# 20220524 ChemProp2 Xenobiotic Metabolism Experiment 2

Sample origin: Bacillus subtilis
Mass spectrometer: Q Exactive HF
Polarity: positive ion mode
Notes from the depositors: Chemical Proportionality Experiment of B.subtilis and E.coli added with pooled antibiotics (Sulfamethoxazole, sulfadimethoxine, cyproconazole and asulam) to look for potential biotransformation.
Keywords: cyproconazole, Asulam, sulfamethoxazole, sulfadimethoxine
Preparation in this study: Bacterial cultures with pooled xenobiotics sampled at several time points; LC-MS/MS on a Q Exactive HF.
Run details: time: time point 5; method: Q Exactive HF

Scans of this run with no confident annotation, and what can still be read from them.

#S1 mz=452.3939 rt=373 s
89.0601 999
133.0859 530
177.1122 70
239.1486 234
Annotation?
[M+NH4]+ of C24H50O6; probably CCCCCCCCCCCCCCOCCOCCOCCOCCOCCO or a near isomer. Likely class: Organooxygen compounds.
Structure candidates for C24H50O6 [M+NH4]+, most likely first: CCCCCCCCCCCCCCOCCOCCOCCOCCOCCO: 0.75 | not listed: 0.25
Assigned peaks: 239.1486 C10H23O6+

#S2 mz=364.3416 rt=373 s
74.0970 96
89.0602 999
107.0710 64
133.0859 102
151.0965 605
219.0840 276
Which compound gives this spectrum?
[M+NH4]+ of C20H42O4; a weak lead is 2-[2-(2-tetradecoxyethoxy)ethoxy]ethanol, CCCCCCCCCCCCCCOCCOCCOCCO or something close to it. Likely class: Organooxygen compounds.
Structure candidates for C20H42O4 [M+NH4]+, most likely first: 2-[2-(2-tetradecoxyethoxy)ethoxy]ethanol, CCCCCCCCCCCCCCOCCOCCOCCO: 0.58 | not listed: 0.42
Assigned peaks: 151.0965 C6H15O4+ | 107.0710 C4H11O3+

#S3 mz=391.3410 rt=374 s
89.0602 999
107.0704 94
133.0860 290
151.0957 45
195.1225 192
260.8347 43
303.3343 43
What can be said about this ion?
[M+H]+ of C22H46O5; probably 2-[2-[2-(2-tetradecoxyethoxy)ethoxy]ethoxy]ethanol, CCCCCCCCCCCCCCOCCOCCOCCOCCO or a near isomer. Likely class: Organooxygen compounds.
Structure candidates for C22H46O5 [M+H]+, most likely first: 2-[2-[2-(2-tetradecoxyethoxy)ethoxy]ethoxy]ethanol, CCCCCCCCCCCCCCOCCOCCOCCOCCO: 0.72 | not listed: 0.28
Assigned peaks: 195.1225 C8H19O5+ | 151.0957 C6H15O4+ | 107.0704 C4H11O3+

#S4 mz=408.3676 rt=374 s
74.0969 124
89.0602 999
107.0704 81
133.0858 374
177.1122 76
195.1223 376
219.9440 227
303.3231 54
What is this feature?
[M+NH4]+ of C22H46O5; a weak lead is 2-[2-[2-(2-tetradecoxyethoxy)ethoxy]ethoxy]ethanol, CCCCCCCCCCCCCCOCCOCCOCCOCCO or something close to it. Likely class: Organooxygen compounds.
Structure candidates for C22H46O5 [M+NH4]+, most likely first: 2-[2-[2-(2-tetradecoxyethoxy)ethoxy]ethoxy]ethanol, CCCCCCCCCCCCCCOCCOCCOCCOCCO: 0.63 | not listed: 0.37
Assigned peaks: 195.1223 C8H19O5+ | 107.0704 C4H11O3+

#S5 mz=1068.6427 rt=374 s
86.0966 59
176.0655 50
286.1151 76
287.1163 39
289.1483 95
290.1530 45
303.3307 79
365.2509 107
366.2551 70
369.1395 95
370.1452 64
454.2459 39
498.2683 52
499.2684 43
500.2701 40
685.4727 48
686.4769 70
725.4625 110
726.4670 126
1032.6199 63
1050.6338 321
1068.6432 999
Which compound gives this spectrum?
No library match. Formula: undetermined. Neutral losses: H2O to 1050.6338. Small ions: 86.0966 C5H12N+.

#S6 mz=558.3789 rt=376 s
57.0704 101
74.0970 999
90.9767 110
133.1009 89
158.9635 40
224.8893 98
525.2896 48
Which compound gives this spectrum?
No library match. Candidate ion formulas, none certain: C33H52NO6+ 0.50. Small ions: 133.1009 C10H13+, 74.0970 C4H12N+, 57.0704 C4H9+.

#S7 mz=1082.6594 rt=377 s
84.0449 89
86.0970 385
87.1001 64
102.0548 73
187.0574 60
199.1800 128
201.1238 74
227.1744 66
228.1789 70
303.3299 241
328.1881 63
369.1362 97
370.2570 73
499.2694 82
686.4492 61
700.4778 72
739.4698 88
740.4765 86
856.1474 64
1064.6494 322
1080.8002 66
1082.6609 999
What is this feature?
Tentative composition C53H92N7O16+.
Assigned peaks: 1082.6609 C53H92N7O16+ precursor | 1064.6494 C53H90N7O15+ | 739.4698 C34H67N4O13+ | 370.2570 C16H32N7O3+ | 201.1238 C9H17N2O3+ | 199.1800 C11H23N2O+ | 102.0548 C4H8NO2+ | 86.0970 C5H12N+ | 84.0449 C4H6NO+

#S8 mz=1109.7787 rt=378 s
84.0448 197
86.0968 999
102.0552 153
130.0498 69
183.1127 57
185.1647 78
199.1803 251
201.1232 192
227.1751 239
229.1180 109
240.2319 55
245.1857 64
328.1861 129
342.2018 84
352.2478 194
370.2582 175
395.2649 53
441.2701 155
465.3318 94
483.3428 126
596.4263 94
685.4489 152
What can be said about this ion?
Ion C57H105N8O13+, likely [M+NH4]+ of C57H101N7O13; structure open. Likely class: Peptidomimetics.
Assigned peaks: 483.3428 C26H47N2O6+ | 465.3318 C26H45N2O5+ | 370.2582 C20H36NO5+ | 352.2478 C20H34NO4+ | 342.2018 C16H28N3O5+ | 328.1861 C15H26N3O5+ | 245.1857 C12H25N2O3+ | 240.2319 C15H30NO+ | 229.1180 C10H17N2O4+ | 227.1751 C12H23N2O2+ | 201.1232 C9H17N2O3+ | 199.1803 C11H23N2O+ | 185.1647 C10H21N2O+ | 183.1127 C9H15N2O2+ | 130.0498 C5H8NO3+ | 102.0552 C4H8NO2+ | 86.0968 C5H12N+ | 84.0448 C4H6NO+

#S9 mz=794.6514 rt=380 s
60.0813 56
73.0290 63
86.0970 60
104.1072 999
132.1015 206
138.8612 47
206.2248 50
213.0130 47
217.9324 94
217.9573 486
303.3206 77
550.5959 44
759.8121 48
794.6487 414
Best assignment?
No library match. Formula: undetermined. Small ions: 104.1072 C5H14NO+, 86.0970 C5H12N+, 73.0290 C3H5O2+, 60.0813 C3H10N+.

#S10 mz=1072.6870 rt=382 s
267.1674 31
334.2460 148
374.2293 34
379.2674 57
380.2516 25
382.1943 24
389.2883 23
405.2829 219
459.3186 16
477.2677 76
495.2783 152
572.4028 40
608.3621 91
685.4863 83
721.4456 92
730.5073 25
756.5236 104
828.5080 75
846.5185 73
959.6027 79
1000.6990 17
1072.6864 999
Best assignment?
[M+Na]+ of C54H95N7O13; a weak lead is CC(C)CCCCCCCCCCC1CC(O)=NC(CCC(=O)O)C(O)=NC(CC(C)C)C(O)=NC(CC(C)C)C(O)=NC(CC(C)C)C(O)=NC(CC(=O)O)C(O)=NC(CC(C)C)C(O)=NC(C(C)C)C(=O)O1 or something close to it. Likely class: Peptidomimetics.
Assigned peaks: 1072.6864 C54H95N7NaO13+ precursor | 959.6027 C48H84N6NaO12+

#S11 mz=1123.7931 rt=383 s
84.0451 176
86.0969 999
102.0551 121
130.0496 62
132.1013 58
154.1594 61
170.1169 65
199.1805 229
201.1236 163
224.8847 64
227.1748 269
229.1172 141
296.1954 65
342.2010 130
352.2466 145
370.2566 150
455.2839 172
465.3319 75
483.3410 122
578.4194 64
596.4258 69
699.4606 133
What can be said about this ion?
Ion C58H107N8O13+, likely [M+NH4]+ of C58H103N7O13; structure open.
Assigned peaks: 465.3319 C26H45N2O5+ | 370.2566 C16H32N7O3+ | 352.2466 C16H30N7O2+ | 229.1172 C8H15N5O3+• | 227.1748 C12H23N2O2+ | 201.1236 C9H17N2O3+ | 199.1805 C11H23N2O+ | 170.1169 C9H16NO2+ | 154.1594 C10H20N+ | 132.1013 C6H14NO2+ | 130.0496 C5H8NO3+ | 102.0551 C4H8NO2+ | 86.0969 C5H12N+ | 84.0451 C4H6NO+

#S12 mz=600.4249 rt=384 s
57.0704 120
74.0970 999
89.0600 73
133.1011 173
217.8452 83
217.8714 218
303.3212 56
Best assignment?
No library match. Candidate ion formulas, none certain: C36H58NO6+ 0.52. Under C36H58NO6+: peaks explained: 133.1011 C10H13+, 74.0970 C4H12N+, 57.0704 C4H9+.

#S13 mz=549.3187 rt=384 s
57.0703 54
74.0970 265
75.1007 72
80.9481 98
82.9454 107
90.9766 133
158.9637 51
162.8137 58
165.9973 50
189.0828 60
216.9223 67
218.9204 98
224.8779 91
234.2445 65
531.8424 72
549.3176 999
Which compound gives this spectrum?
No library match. Formula: undetermined. Small ions: 74.0970 C4H12N+, 57.0703 C4H9+.

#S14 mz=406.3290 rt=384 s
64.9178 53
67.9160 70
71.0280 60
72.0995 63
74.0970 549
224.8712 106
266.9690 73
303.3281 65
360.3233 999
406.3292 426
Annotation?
Ion formula C23H45NNaO3+; adduct and structure open. A better scan would help confirm this.
Structure candidates for C23H45NO3 [M+Na]+, most likely first: Serinolamide A, CCCCCCCCCCCCCC=CCCC(=O)N(C)C(CO)COC: 0.28 | 11-(dodecanoylamino)undecanoic acid, CCCCCCCCCCCC(=O)NCCCCCCCCCCC(=O)O: 0.03 | not listed: 0.69
Assigned peaks: 406.3292 C23H45NNaO3+ precursor | 360.3233 C22H43NNaO+ | 74.0970 C4H12N+

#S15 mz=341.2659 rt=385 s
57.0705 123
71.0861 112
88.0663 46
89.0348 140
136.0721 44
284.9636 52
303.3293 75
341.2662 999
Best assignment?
Ion formula C18H38NaO4+; adduct and structure open. Another ion of the same compound would help confirm this.

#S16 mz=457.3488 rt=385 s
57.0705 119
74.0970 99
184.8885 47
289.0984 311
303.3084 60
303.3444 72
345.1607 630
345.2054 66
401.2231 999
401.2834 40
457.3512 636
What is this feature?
Tentative composition C24H50NaO6+. Another ion of the same compound would help confirm this. Some main peaks are unassigned, so the spectrum may be mixed.

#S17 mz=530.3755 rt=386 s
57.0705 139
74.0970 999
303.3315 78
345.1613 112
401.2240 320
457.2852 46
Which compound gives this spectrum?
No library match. Candidate ion formulas, none certain: C33H53ClNO2+ 0.11. Small ions: 74.0970 C4H12N+, 57.0705 C4H9+.

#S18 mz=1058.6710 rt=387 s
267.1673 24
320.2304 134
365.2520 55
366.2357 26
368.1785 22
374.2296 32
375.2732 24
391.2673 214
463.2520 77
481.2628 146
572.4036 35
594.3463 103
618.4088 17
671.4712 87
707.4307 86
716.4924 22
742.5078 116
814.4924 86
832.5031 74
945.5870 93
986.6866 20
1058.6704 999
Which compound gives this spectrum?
Ion C53H93N7NaO13+, likely [M+Na]+ of C53H93N7O13; structure open. Likely class: Peptidomimetics.
Structure candidates for C53H93N7O13 [M+Na]+, most likely first: Surfactin C, CC(C)CCCCCCCCCC1CC(O)=NC(CCC(=O)O)C(O)=NC(CC(C)C)C(O)=NC(CC(C)C)C(O)=NC(C(C)C)C(O)=NC(CC(=O)O)C(O)=NC(CC(C)C)C(O)=NC(CC(C)C)C(=O)O1: 0.30 | CC(C)CCCCCCCCCCC1OC(=O)C(CC(C)C)NC(=O)C(CC(C)C)NC(=O)C(CC(=O)O)NC(=O)C(C(C)C)NC(=O)C(CC(C)C)NC(=O)C(CC(C)C)NC(=O)C(CCC(=O)O)NC1=O: 0.10 | CCCCCCCCCCCCC1CC(=O)NC(CCC(=O)O)C(=O)NC(CC(C)C)C(=O)NC(CC(C)C)C(=O)NC(C(C)C)C(=O)NC(CC(=O)O)C(=O)NC(CC(C)C)C(=O)NC(CC(C)C)C(=O)O1: 0.10 | CCC(C)CCCCCCCCC1CC(O)=NC(CCC(=O)O)C(O)=NC(CC(C)C)C(O)=NC(CC(C)C)C(O)=NC(C(C)C)C(O)=NC(CC(=O)O)C(O)=NC(CC(C)C)C(O)=NC(CC(C)C)C(=O)O1: 0.06 | CCC(C)CCCCCCCCC1CC(=O)NC(CCC(=O)O)C(=O)NC(CC(C)C)C(=O)NC(CC(C)C)C(=O)NC(C(C)C)C(=O)NC(CC(=O)O)C(=O)NC(CC(C)C)C(=O)NC(C(C)CC)C(=O)O1: 0.06 | not listed: 0.38
Assigned peaks: 1058.6704 C53H93N7NaO13+ precursor | 986.6866 C51H93N7NaO10+ | 945.5870 C47H82N6NaO12+

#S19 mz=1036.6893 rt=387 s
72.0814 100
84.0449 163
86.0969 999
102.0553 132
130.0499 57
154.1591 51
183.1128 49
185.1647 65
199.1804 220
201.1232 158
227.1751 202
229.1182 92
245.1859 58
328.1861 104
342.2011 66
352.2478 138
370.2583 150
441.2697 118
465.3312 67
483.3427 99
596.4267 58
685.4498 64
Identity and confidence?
Ion C53H94N7O13+, likely [M+H]+ of C53H93N7O13; structure open. Likely class: Peptidomimetics.
Structure candidates for C53H93N7O13 [M+H]+, most likely first: Surfactin C, CC(C)CCCCCCCCCC1CC(O)=NC(CCC(=O)O)C(O)=NC(CC(C)C)C(O)=NC(CC(C)C)C(O)=NC(C(C)C)C(O)=NC(CC(=O)O)C(O)=NC(CC(C)C)C(O)=NC(CC(C)C)C(=O)O1: 0.30 | CCCCCCCCCCCCC1CC(=O)NC(CCC(=O)O)C(=O)NC(CC(C)C)C(=O)NC(CC(C)C)C(=O)NC(C(C)C)C(=O)NC(CC(=O)O)C(=O)NC(CC(C)C)C(=O)NC(CC(C)C)C(=O)O1: 0.15 | CC(C)CCCCCCCCCCC1OC(=O)C(CC(C)C)NC(=O)C(CC(C)C)NC(=O)C(CC(=O)O)NC(=O)C(C(C)C)NC(=O)C(CC(C)C)NC(=O)C(CC(C)C)NC(=O)C(CCC(=O)O)NC1=O: 0.07 | CCC(C)CCCCCCCCC1CC(O)=NC(CCC(=O)O)C(O)=NC(CC(C)C)C(O)=NC(CC(C)C)C(O)=NC(C(C)C)C(O)=NC(CC(=O)O)C(O)=NC(CC(C)C)C(O)=NC(CC(C)C)C(=O)O1: 0.06 | CCC(C)CCCCCCCCC1CC(=O)NC(CCC(=O)O)C(=O)NC(CC(C)C)C(=O)NC(CC(C)C)C(=O)NC(C(C)C)C(=O)NC(CC(=O)O)C(=O)NC(CC(C)C)C(=O)NC(C(C)CC)C(=O)O1: 0.05 | not listed: 0.37
Assigned peaks: 483.3427 C26H47N2O6+ | 370.2583 C20H36NO5+ | 352.2478 C20H34NO4+ | 328.1861 C15H26N3O5+ | 245.1859 C12H25N2O3+ | 229.1182 C10H17N2O4+ | 227.1751 C12H23N2O2+ | 201.1232 C9H17N2O3+ | 199.1804 C11H23N2O+ | 185.1647 C10H21N2O+ | 183.1128 C9H15N2O2+ | 154.1591 C10H20N+ | 130.0499 C5H8NO3+ | 102.0553 C4H8NO2+ | 86.0969 C5H12N+ | 84.0449 C4H6NO+ | 72.0814 C4H10N+

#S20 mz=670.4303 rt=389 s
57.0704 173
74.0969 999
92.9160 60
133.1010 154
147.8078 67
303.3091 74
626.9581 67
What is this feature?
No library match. Candidate ion formulas, none certain: C39H60NO8+ 0.37. Small ions: 133.1010 C10H13+, 74.0969 C4H12N+, 57.0704 C4H9+.

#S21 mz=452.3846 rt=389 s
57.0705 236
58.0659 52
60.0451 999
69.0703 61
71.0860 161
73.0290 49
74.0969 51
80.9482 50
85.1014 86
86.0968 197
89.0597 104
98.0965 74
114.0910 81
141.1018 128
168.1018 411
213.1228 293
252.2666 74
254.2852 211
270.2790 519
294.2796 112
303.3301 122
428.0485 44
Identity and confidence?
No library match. Formula: undetermined. Small ions: 114.0910 C6H12NO+, 98.0965 C6H12N+, 89.0597 C4H9O2+, 86.0968 C5H12N+, 85.1014 C6H13+, 74.0969 C4H12N+, 71.0860 C5H11+, 69.0703 C5H9+, 57.0705 C4H9+.

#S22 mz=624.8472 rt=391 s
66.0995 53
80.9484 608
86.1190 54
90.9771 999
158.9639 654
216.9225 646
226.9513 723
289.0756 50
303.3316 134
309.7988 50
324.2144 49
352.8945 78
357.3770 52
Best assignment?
Reads as inorganic or metal-containing ion.
